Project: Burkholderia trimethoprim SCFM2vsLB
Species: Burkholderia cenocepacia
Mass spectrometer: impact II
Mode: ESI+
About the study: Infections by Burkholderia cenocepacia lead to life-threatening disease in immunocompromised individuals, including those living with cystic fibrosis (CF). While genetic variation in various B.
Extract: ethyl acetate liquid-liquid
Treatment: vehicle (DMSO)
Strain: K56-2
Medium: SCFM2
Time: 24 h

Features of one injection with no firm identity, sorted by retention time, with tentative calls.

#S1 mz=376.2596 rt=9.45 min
376.260 100 C21H34N3O3+ precursor; 292.203 16 C16H26N3O2+ (loss of C5H8O);
209.129 15 C11H17N2O2+ (loss of C10H17NO); 302.187 14 C17H24N3O2+ (loss of C4H10O);
275.176 8 C16H23N2O2+ (loss of C5H11NO); 218.129 8 C12H16N3O+ (loss of C9H18O2);
125.071 3 C6H9N2O+
Annotation?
[M+H]+ of C21H33N3O3; best candidate, uncertain: CC(C)(C)C(=O)Nc1cc(NC(=O)C(C)(C)C)cc(NC(=O)C(C)(C)C)c1. Likely class: Benzene and substituted derivatives. Confidence 0.68.
Chance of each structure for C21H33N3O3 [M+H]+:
CC(C)(C)C(=O)Nc1cc(NC(=O)C(C)(C)C)cc(NC(=O)C(C)(C)C)c1: 68%
other: 32%

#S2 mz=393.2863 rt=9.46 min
376.260 100 C21H34N3O3+ (loss of NH3); 302.187 16;
292.203 11 C16H26N3O2+ (loss of C5H11NO); 209.129 9 C11H17N2O2+ (loss of C10H20N2O)
Identity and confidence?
[M+NH4]+ of C21H33N3O3; best candidate, uncertain: CC(C)(C)C(=O)Nc1cc(NC(=O)C(C)(C)C)cc(NC(=O)C(C)(C)C)c1. Confidence 0.60.
Chance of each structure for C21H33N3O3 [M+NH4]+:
CC(C)(C)C(=O)Nc1cc(NC(=O)C(C)(C)C)cc(NC(=O)C(C)(C)C)c1: 60%
other: 40%

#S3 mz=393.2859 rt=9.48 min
376.260 100 C21H34N3O3+ (loss of NH3); 302.187 18;
292.202 13 C16H26N3O2+ (loss of C5H11NO); 209.129 6 C11H17N2O2+ (loss of C10H20N2O)
What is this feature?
[M+NH4]+ of C21H33N3O3; best candidate, uncertain: CC(C)(C)C(=O)Nc1cc(NC(=O)C(C)(C)C)cc(NC(=O)C(C)(C)C)c1. Confidence 0.65.
Chance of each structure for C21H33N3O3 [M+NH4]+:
CC(C)(C)C(=O)Nc1cc(NC(=O)C(C)(C)C)cc(NC(=O)C(C)(C)C)c1: 65%
N-[3,5-bis(2-methylbutanoylamino)phenyl]-2-methylbutanamide, CCC(C)C(=O)Nc1cc(NC(=O)C(C)CC)cc(NC(=O)C(C)CC)c1: 5%
other: 30%

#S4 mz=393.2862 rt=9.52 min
376.260 100 C21H34N3O3+ (loss of NH3); 302.187 18;
292.202 15 C16H26N3O2+ (loss of C5H11NO); 209.129 8 C11H17N2O2+ (loss of C10H20N2O);
218.130 2
What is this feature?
[M+NH4]+ of C21H33N3O3; best candidate, uncertain: CC(C)(C)C(=O)Nc1cc(NC(=O)C(C)(C)C)cc(NC(=O)C(C)(C)C)c1. Confidence 0.60.
Chance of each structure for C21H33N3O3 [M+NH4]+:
CC(C)(C)C(=O)Nc1cc(NC(=O)C(C)(C)C)cc(NC(=O)C(C)(C)C)c1: 60%
other: 40%

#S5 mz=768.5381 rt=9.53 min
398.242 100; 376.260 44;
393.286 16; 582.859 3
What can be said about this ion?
[2M+NH4]+ of C21H33N3O3; best candidate, uncertain: CC(C)(C)C(=O)Nc1cc(NC(=O)C(C)(C)C)cc(NC(=O)C(C)(C)C)c1. Another ion of the same compound would help confirm this. Confidence 0.54.

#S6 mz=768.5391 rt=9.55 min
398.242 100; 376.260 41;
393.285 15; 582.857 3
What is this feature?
[2M+NH4]+ of C21H33N3O3; best candidate, uncertain: CC(C)(C)C(=O)Nc1cc(NC(=O)C(C)(C)C)cc(NC(=O)C(C)(C)C)c1. Another ion of the same compound would help confirm this. Confidence 0.54.

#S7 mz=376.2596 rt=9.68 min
376.260 100 C21H34N3O3+ precursor; 209.129 18 C11H17N2O2+ (loss of C10H17NO);
292.203 15 C16H26N3O2+ (loss of C5H8O); 302.187 13 C17H24N3O2+ (loss of C4H10O);
275.176 9 C16H23N2O2+ (loss of C5H11NO); 218.129 8 C12H16N3O+ (loss of C9H18O2);
125.071 4 C6H9N2O+
Best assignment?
[M+H]+ of C21H33N3O3; best candidate, uncertain: CC(C)(C)C(=O)Nc1cc(NC(=O)C(C)(C)C)cc(NC(=O)C(C)(C)C)c1. Confidence 0.68.
Chance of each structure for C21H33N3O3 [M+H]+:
CC(C)(C)C(=O)Nc1cc(NC(=O)C(C)(C)C)cc(NC(=O)C(C)(C)C)c1: 68%
other: 32%

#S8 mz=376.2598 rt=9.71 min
376.260 100 C21H34N3O3+ precursor; 292.202 20 C16H26N3O2+ (loss of C5H8O);
209.129 16 C11H17N2O2+ (loss of C10H17NO); 302.187 14 C17H24N3O2+ (loss of C4H10O);
126.056 4 C6H8NO2+
Best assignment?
[M+H]+ of C21H33N3O3, probably CC(C)(C)C(=O)Nc1cc(NC(=O)C(C)(C)C)cc(NC(=O)C(C)(C)C)c1. Confidence 0.71.
Chance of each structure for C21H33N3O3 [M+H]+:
CC(C)(C)C(=O)Nc1cc(NC(=O)C(C)(C)C)cc(NC(=O)C(C)(C)C)c1: 71%
other: 29%

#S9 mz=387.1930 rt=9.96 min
175.016 100; 331.131 73 C17H19N2O5+ (loss of C4H8);
387.194 54 C21H27N2O5+ precursor; 119.050 10 C8H7O+;
83.049 8 C5H7O+; 231.078 6 C12H11N2O3+ (loss of C9H16O2);
101.060 5 C5H9O2+
Best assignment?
Best ion formula, uncertain: C21H27N2O5+. This scan alone may not settle the call. Confidence 0.74.

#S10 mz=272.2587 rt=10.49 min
226.253 100 C15H32N+ (loss of CH2O2); 272.259 36 C16H34NO2+ precursor;
227.257 17; 83.086 5 C6H11+ (loss of C10H23NO2);
97.101 3; 69.070 2
Which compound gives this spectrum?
Tentatively 2-aminohexadecanoic acid, CCCCCCCCCCCCCCC(N)C(=O)O or a related isomer (C16H33NO2, [M+H]+). Likely class: Carboxylic acids and derivatives. Confidence 0.53.
Chance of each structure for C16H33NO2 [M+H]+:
2-aminohexadecanoic acid, CCCCCCCCCCCCCCC(N)C(=O)O: 53%
other: 47%

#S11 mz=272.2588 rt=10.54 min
226.253 100 C15H32N+ (loss of CH2O2); 272.259 38 C16H34NO2+ precursor;
227.257 17; 83.086 5 C6H11+ (loss of C10H23NO2);
97.101 3; 69.070 2
Annotation?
Tentatively 2-aminohexadecanoic acid, CCCCCCCCCCCCCCC(N)C(=O)O or a related isomer (C16H33NO2, [M+H]+). Confidence 0.53.
Chance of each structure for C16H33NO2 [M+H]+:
2-aminohexadecanoic acid, CCCCCCCCCCCCCCC(N)C(=O)O: 53%
other: 47%

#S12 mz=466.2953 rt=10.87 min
150.056 100 C8H8NO2+; 448.286 22 C29H38NO3+ (loss of H2O);
430.275 19 C29H36NO2+ (loss of 2 H2O); 134.061 16 C8H8NO+;
190.086 9 C11H12NO2+; 107.086 7 C8H11+;
466.295 7 C29H40NO4+ precursor; 105.071 6 C8H9+;
81.069 4 C6H9+; 95.085 3
Best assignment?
C29H40NO4+; most likely C29H39NO4 as [M+H]+. No structure assigned. Confidence 0.76.

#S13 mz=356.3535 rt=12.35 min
356.353 100 C22H46NO2+ precursor; 88.076 15 C4H10NO+;
106.087 14 C4H12NO2+; 70.066 5 C4H8N+
Best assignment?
C22H46NO2+; most likely C22H45NO2 as [M+H]+. No structure assigned. Confidence 0.75.
Chance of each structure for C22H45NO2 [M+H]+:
n-oleyldiethanolamine, CCCCCCCCC=CCCCCCCCCN(CCO)CCO: 18%
2-[2-[(Z)-octadec-9-enoxy]ethylamino]ethanol, CCCCCCCCC=CCCCCCCCCOCCNCCO: 4%
18-morpholin-4-yloctadecan-1-ol, OCCCCCCCCCCCCCCCCCCN1CCOCC1: 4%
2-[2-hydroxyethyl(octadec-1-enyl)amino]ethanol, CCCCCCCCCCCCCCCCC=CN(CCO)CCO: 3%
other: 71%

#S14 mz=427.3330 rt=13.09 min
410.305 100 C27H40NO2+ (loss of NH3); 427.332 66 C27H43N2O2+ precursor;
144.081 62 C10H10N+; 168.081 55 C12H10N+;
354.317 36 C25H40N+ (loss of C2H3NO2); 130.066 28 C9H8N+;
350.285 20 C25H36N+ (loss of C2H7NO2); 182.097 17 C13H12N+;
146.060 12 C9H8NO+; 210.091 10 C14H12NO+;
214.087 9 C13H12NO2+; 156.081 8 C11H10N+;
188.071 8 C11H10NO2+; 132.082 5 C9H10N+;
196.112 4
Identity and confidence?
C27H43N2O2+; most likely C27H42N2O2 as [M+H]+. No structure assigned. Confidence 0.90.
Chance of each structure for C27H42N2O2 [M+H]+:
CCCCCCCCCCCCCCCC1NC(C(=O)O)Cc2c1[nH]c1ccccc21 (in silico): 21%
other: 79%

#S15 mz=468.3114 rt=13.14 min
150.055 100 C8H8NO2+; 450.300 31 C29H40NO3+ (loss of H2O);
432.289 22 C29H38NO2+ (loss of 2 H2O); 134.061 16 C8H8NO+;
81.070 13 C6H9+; 190.087 7 C11H12NO2+;
106.065 7 C7H8N+; 93.071 5 C7H9+
Which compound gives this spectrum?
C29H42NO4+; most likely C29H41NO4 as [M+H]+. No structure assigned. Confidence 0.88.
Chance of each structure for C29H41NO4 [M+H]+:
Xanthomonic acid, CC(=CCCC(C)=CCc1cc(C(=O)O)ccc1N)CCC=C(C)CCC=C(C)CCC(=O)O: 48%
other: 52%

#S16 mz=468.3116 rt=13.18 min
150.056 100 C8H8NO2+; 432.290 24 C29H38NO2+ (loss of 2 H2O);
450.301 23 C29H40NO3+ (loss of H2O); 134.060 17 C8H8NO+;
81.070 11 C6H9+; 468.312 8 C29H42NO4+ precursor;
106.066 7 C7H8N+; 190.088 5 C11H12NO2+;
93.070 5 C7H9+
Annotation?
C29H42NO4+; most likely C29H41NO4 as [M+H]+. No structure assigned. Likely class: Prenol lipids. Confidence 0.88.
Chance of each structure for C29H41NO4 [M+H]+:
Xanthomonic acid, CC(=CCCC(C)=CCc1cc(C(=O)O)ccc1N)CCC=C(C)CCC=C(C)CCC(=O)O: 48%
other: 52%

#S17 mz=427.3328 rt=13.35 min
410.306 100 C27H40NO2+ (loss of NH3); 144.081 68 C10H10N+;
427.332 56 C27H43N2O2+ precursor; 168.081 49 C12H10N+;
354.316 39 C25H40N+ (loss of C2H3NO2); 130.066 25 C9H8N+;
350.287 20 C25H36N+ (loss of C2H7NO2); 182.097 18 C13H12N+;
146.060 10 C9H8NO+; 188.071 9 C11H10NO2+;
210.091 7 C14H12NO+; 214.086 5 C13H12NO2+
What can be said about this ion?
C27H43N2O2+; most likely C27H42N2O2 as [M+H]+. No structure assigned. Confidence 0.89.
Chance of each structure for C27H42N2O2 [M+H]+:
CCCCCCCCCCCCCCCC1NC(C(=O)O)Cc2c1[nH]c1ccccc21 (in silico): 21%
other: 79%

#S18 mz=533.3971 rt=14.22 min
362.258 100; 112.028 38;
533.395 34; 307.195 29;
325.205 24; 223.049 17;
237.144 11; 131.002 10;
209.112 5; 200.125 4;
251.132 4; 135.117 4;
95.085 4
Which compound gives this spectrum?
Formula candidates: C28H57N2O5S+ 0.14. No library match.

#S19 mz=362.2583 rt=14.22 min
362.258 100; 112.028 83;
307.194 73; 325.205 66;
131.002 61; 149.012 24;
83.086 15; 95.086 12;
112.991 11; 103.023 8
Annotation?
By mass alone: 95.086 C7H11+, 83.086 C6H11+. No formula scored well. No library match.

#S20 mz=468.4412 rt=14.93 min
468.441 100 C29H58NO3+ precursor; 311.295 56 C20H39O2+ (loss of C9H19NO);
102.091 37 C5H12NO+; 368.353 32 C23H46NO2+ (loss of C6H12O);
85.065 8 C5H9O+
Identity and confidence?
[M+H]+ of C29H57NO3; probably CCCCCCCCCCCCCCCCCC(=O)OCCN1C(C)(C)CC(O)CC1(C)C or a near isomer. Confidence 0.71.
Chance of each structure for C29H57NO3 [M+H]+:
CCCCCCCCCCCCCCCCCC(=O)OCCN1C(C)(C)CC(O)CC1(C)C: 71%
other: 29%

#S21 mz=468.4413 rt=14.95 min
468.441 100 C29H58NO3+ precursor; 311.295 68 C20H39O2+ (loss of C9H19NO);
368.353 41 C23H46NO2+ (loss of C6H12O); 102.091 37 C5H12NO+;
85.065 12 C5H9O+; 123.117 6 C9H15+;
81.070 4 C6H9+; 95.086 3 C7H11+
What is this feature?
[M+H]+ of C29H57NO3; probably CCCCCCCCCCCCCCCCCC(=O)OCCN1C(C)(C)CC(O)CC1(C)C or a near isomer. Confidence 0.71.
Chance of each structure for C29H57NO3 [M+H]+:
CCCCCCCCCCCCCCCCCC(=O)OCCN1C(C)(C)CC(O)CC1(C)C: 71%
other: 29%

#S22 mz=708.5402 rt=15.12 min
708.539 100 C41H74NO8+ precursor; 180.087 49 C6H14NO5+;
162.076 32 C6H12NO4+; 222.097 21 C8H16NO6+;
95.085 4 C7H11+
Best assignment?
[M+H]+ of C41H73NO8; probably Bacteriohopanetetrol carbapseudopentose ether, CC(CCC(O)C(O)C(O)COC1C(N)C(O)C(O)C1(O)CO)C1CCC2(C)C1CCC1(C)C2CCC2C3(C)CCCC(C)(C)C3CCC21C or a near isomer. Confidence 0.85.
Chance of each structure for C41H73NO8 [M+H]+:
Bacteriohopanetetrol carbapseudopentose ether, CC(CCC(O)C(O)C(O)COC1C(N)C(O)C(O)C1(O)CO)C1CCC2(C)C1CCC1(C)C2CCC2C3(C)CCCC(C)(C)C3CCC21C: 22%
other: 78%

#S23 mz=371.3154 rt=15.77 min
279.268 100 C19H35O+ (loss of C3H8O3); 353.305 58 C22H41O3+ (loss of H2O);
95.086 34 C7H11+; 261.258 34 C19H33+ (loss of C3H10O4);
121.101 27 C9H13+; 83.086 25 C6H11+;
109.101 22 C8H13+; 97.101 21 C7H13+;
135.117 18 C10H15+; 149.133 13 C11H17+;
69.070 10 C5H9+; 123.117 8 C9H15+;
163.148 7 C12H19+; 125.133 4;
179.178 3; 85.101 3;
191.180 3; 151.148 2
What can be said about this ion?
Tentatively the lipid MG 19:1 (C22H42O4, [M+H]+). Confidence 0.62.

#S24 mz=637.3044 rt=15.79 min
637.305 100 C33H51O8P2+ precursor; 337.024 82;
393.087 61 C15H23O8P2+; 581.243 32 C29H43O8P2+ (loss of C4H8);
525.182 24 C25H35O8P2+ (loss of C8H16); 147.117 20 C11H15+;
239.047 12; 469.118 10 C21H27O8P2+ (loss of C12H24);
338.028 10; 83.049 5 C5H7O+;
295.111 5; 163.016 4 C5H8O4P+;
189.165 3 C14H21+; 260.993 3;
227.047 3; 175.016 2;
133.101 2; 413.057 2
Annotation?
Best ion formula, uncertain: C33H51O8P2+. This scan alone may not settle the call. Confidence 0.75.

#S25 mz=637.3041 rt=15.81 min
637.306 100 C33H51O8P2+ precursor; 337.024 70;
393.087 56 C15H23O8P2+; 581.243 35 C29H43O8P2+ (loss of C4H8);
525.181 26 C25H35O8P2+ (loss of C8H16); 147.117 17 C11H15+;
469.119 11 C21H27O8P2+ (loss of C12H24); 239.047 10;
394.091 9; 338.028 8;
83.049 4 C5H7O+; 295.110 4;
163.016 3; 260.994 3;
189.164 3; 227.047 2;
161.133 2; 283.110 2
Annotation?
Best ion formula, uncertain: C33H51O8P2+. Confidence 0.63.
